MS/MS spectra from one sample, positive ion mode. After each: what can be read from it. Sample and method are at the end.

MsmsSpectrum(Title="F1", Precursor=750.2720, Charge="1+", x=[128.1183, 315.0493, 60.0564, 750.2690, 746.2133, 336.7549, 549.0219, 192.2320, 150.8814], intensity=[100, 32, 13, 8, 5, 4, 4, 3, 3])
Best ion formula, uncertain: C32H46NO19+. What was isolated is the M+2 isotope of that ion. It comes off at 4.3 min.

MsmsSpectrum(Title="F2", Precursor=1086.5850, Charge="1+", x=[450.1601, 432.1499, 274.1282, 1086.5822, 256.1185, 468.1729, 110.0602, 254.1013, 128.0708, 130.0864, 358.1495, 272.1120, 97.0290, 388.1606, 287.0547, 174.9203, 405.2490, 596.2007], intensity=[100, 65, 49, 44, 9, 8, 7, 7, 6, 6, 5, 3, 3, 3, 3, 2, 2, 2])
Small ions: 130.0864 C6H12NO2+, 128.0708 C6H10NO2+, 110.0602 C6H8NO+. No formula scored well. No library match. It comes off at 5.2 min.

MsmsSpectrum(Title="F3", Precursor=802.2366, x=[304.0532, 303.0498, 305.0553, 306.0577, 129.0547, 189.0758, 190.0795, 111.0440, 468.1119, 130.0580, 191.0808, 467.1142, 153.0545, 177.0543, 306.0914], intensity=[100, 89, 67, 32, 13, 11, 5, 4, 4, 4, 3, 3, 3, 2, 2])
Likely formula C34H40O21 ([M+NH4]+, ion C34H44NO21+). (p = 0.81). It comes off at 4.7 min.
Assigned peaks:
303.0498: C15H11O7+
189.0758: C8H13O5+
129.0547: C6H9O3+
111.0440: C6H7O2+

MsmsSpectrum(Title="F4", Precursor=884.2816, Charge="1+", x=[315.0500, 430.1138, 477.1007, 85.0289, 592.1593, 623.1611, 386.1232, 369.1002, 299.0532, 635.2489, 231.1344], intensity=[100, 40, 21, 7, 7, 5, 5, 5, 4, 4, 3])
Likely formula C39H49NO22 ([M+H]+, ion C39H50NO22+). Class: Flavonoids. (p = 0.82). It comes off at 1.9 min.
Ranked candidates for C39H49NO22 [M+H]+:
0.46 CC1OC(OCC2OC(Oc3c(-c4ccc(O)c(O)c4)oc4c(CN5CCCC(O)C5=O)c(O)cc(O)c4c3=O)C(OC3OC(C)C(O)C(O)C3O)C(O)C2O)C(O)C(O)C1O
0.03 CC1OC(OCC2OC(Oc3c(-c4ccc(O)cc4O)oc4c(CN5CCCC(O)C5=O)c(O)cc(O)c4c3=O)C(OC3OC(C)C(O)C(O)C3O)C(O)C2O)C(O)C(O)C1O (in silico)
0.51 none of these
Assigned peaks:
623.1611: C28H31O16+
592.1593: C16H34NO22+
430.1138: C21H20NO9+
386.1232: C20H20NO7+
315.0500: C16H11O7+
85.0289: C4H5O2+

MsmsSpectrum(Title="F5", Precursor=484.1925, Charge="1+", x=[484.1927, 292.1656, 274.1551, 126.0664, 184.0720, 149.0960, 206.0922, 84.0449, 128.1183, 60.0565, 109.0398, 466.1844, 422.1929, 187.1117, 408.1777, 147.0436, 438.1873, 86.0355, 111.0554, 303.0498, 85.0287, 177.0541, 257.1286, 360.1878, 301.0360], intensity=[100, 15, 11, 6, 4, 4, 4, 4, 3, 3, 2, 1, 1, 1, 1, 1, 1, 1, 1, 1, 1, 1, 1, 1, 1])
Formula candidates: C21H30N3O10+, score 0.60; C22H34N3O5S2+, score 0.11. The first would be C21H29N3O10 as [M+H]+. Assuming C21H30N3O10+: main product ions: 466.1844 C21H28N3O9+, 438.1873 C20H28N3O8+, 422.1929 C20H28N3O7+, 408.1777 C19H26N3O7+, 292.1656 C15H22N3O3+, 274.1551 C15H20N3O2+, 206.0922 C10H12N3O2+, 187.1117 C13H15O+, 184.0720 C7H10N3O3+, 149.0960 C10H13O+, 147.0436 C9H7O2+, 128.1183 C6H14N3+, 126.0664 C5H8N3O+, 111.0554 C5H7N2O+, 109.0398 C5H5N2O+, 85.0287 C4H5O2+, 84.0449 C4H6NO+. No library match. It comes off at 4.0 min.

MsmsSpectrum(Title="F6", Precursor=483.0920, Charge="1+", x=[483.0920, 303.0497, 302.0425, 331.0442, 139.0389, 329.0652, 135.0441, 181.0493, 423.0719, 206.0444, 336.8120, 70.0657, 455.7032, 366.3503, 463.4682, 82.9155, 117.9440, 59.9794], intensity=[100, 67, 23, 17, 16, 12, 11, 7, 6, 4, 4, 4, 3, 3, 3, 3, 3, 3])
Formula candidates: C24H19O11+, score 0.88. Assuming C24H19O11+: assigned ions: 423.0719 C22H15O9+, 331.0442 C16H11O8+, 329.0652 C17H13O7+, 303.0497 C15H11O7+, 181.0493 C9H9O4+, 139.0389 C7H7O3+, 135.0441 C8H7O2+. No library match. It comes off at 4.4 min.

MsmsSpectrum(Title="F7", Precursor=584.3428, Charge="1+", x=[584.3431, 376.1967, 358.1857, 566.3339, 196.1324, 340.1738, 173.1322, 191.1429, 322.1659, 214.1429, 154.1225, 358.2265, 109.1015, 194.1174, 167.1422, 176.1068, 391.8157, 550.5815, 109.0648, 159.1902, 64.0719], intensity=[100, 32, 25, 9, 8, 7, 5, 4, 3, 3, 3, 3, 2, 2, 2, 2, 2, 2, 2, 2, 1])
Losses from the precursor: H2O to 566.3339. Small ions: 173.1322 C13H17+, 154.1225 C9H16NO+, 109.1015 C8H13+, 109.0648 C7H9O+. No formula scored well. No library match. It comes off at 4.1 min.

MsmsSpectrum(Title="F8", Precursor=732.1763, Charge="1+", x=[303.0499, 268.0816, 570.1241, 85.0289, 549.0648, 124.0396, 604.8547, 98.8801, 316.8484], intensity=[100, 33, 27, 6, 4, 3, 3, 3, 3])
Losses from the precursor: C6H10O5 to 570.1241. Formula candidates: C33H34NO18+, score 0.78. Assuming C33H34NO18+: assigned ions: 570.1241 C27H24NO13+, 303.0499 C15H11O7+, 268.0816 C12H14NO6+, 85.0289 C4H5O2+. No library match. It comes off at 4.1 min.

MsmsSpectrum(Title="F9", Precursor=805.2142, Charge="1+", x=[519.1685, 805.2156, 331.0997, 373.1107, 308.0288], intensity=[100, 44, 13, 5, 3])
Tentatively CC(=O)OC1C(C)OC(OC2C(Oc3c(-c4ccc(O)cc4)oc4cc(O)cc(O)c4c3=O)OC(COC3OC(C)C(O)C(O)C3O)C(O)C2O)C(O)C1O or a related isomer (C35H42O20, [M+Na]+). Class: Flavonoids. (p = 0.52). It comes off at 4.9 min.
Assigned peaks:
805.2156: precursor
519.1685: C20H32NaO14+
373.1107: C14H22NaO10+
331.0997: C12H20NaO9+

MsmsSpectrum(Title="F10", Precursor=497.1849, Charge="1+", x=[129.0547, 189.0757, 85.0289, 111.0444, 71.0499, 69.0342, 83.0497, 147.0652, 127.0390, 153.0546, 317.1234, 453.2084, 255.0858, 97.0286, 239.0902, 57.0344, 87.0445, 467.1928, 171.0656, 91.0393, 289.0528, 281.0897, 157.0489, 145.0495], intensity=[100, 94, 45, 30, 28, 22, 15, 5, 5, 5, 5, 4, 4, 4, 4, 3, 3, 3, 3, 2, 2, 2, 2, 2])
Best ion formula, uncertain: C20H33O14+. (p = 0.59). It comes off at 4.9 min.
Assigned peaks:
317.1234: C14H21O8+
255.0858: C12H15O6+
189.0757: C8H13O5+
153.0546: C8H9O3+
147.0652: C6H11O4+
129.0547: C6H9O3+
127.0390: C6H7O3+
111.0444: C6H7O2+
85.0289: C4H5O2+
83.0497: C5H7O+
71.0499: C4H7O+
69.0342: C4H5O+

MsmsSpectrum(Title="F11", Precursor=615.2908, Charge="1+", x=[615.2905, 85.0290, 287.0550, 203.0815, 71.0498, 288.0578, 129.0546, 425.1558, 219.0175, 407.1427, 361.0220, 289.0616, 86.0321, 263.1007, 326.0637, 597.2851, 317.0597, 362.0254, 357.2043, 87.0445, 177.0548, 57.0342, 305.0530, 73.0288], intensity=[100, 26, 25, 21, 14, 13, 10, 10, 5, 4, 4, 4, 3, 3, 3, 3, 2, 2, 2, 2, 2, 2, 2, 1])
Small ions: 129.0546 C6H9O3+, 87.0445 C4H7O2+, 85.0290 C4H5O2+, 73.0288 C3H5O2+, 71.0498 C4H7O+, 57.0342 C3H5O+. No formula scored well. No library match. It comes off at 4.6 min.

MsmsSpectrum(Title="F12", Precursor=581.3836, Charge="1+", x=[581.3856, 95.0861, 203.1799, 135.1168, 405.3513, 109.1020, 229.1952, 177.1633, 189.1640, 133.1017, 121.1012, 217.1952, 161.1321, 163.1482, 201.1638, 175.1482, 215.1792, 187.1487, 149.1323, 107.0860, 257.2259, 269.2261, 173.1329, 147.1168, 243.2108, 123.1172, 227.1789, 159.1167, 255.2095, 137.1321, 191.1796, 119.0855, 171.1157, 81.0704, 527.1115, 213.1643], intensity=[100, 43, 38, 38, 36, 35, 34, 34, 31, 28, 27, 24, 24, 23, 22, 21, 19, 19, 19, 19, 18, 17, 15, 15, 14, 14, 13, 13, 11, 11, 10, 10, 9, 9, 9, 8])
Best ion formula, uncertain: C36H53O6+. (p = 0.78). It comes off at 5.2 min.
Assigned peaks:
581.3856: precursor
405.3513: C30H45+
269.2261: C20H29+
257.2259: C19H29+
243.2108: C18H27+
229.1952: C17H25+
227.1789: C17H23+
217.1952: C16H25+
215.1792: C16H23+
213.1643: C16H21+
203.1799: C15H23+
201.1638: C15H21+
191.1796: C14H23+
189.1640: C14H21+
187.1487: C14H19+
177.1633: C13H21+
175.1482: C13H19+
173.1329: C13H17+
163.1482: C12H19+
161.1321: C12H17+
159.1167: C12H15+
147.1168: C11H15+
137.1321: C10H17+
135.1168: C10H15+
133.1017: C10H13+
123.1172: C9H15+
121.1012: C9H13+
119.0855: C9H11+
109.1020: C8H13+
107.0860: C8H11+
95.0861: C7H11+
81.0704: C6H9+

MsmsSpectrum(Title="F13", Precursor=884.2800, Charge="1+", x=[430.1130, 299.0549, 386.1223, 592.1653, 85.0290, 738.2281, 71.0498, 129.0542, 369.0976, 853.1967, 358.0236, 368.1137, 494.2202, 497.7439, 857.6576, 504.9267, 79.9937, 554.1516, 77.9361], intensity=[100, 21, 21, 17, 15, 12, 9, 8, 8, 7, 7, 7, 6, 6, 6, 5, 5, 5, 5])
Likely formula C39H49NO22 ([M+H]+, ion C39H50NO22+). (p = 0.81). It comes off at 3.8 min.
Assigned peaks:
738.2281: C33H40NO18+
592.1653: C27H30NO14+
554.1516: C24H28NO14+
430.1130: C21H20NO9+
386.1223: C17H22O10+•
369.0976: C20H17O7+
368.1137: C20H18NO6+
299.0549: C16H11O6+
129.0542: C6H9O3+
85.0290: C4H5O2+
71.0498: C4H7O+

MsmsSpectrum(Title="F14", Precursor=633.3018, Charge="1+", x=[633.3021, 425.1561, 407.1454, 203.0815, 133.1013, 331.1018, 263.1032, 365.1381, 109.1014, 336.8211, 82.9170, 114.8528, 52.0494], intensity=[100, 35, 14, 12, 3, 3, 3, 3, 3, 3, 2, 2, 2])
Small ions: 133.1013 C10H13+, 109.1014 C8H13+. Formula candidates: C32H45N2O11+, score 0.23. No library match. It comes off at 4.0 min.

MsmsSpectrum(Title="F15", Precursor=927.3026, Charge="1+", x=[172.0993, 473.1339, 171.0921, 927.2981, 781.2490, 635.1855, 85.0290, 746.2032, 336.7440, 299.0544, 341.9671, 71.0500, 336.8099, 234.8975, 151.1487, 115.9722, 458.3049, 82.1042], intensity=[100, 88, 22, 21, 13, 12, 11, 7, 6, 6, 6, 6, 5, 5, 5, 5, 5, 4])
Losses from the precursor: C6H10O4 to 781.2490. Small ions: 171.0921 C11H11N2+, 151.1487 C11H19+, 85.0290 C4H5O2+. No formula scored well. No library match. It comes off at 4.3 min.

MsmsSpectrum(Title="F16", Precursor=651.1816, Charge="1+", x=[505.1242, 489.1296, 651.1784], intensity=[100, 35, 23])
Best ion formula, uncertain: C28H34NaO16+. What was isolated is the M+2 isotope of that ion. It comes off at 4.1 min.

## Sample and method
Source: Galega officinalis
Instrument: Orbitrap Fusion
Setting: botanical garden, adult live plants
Title: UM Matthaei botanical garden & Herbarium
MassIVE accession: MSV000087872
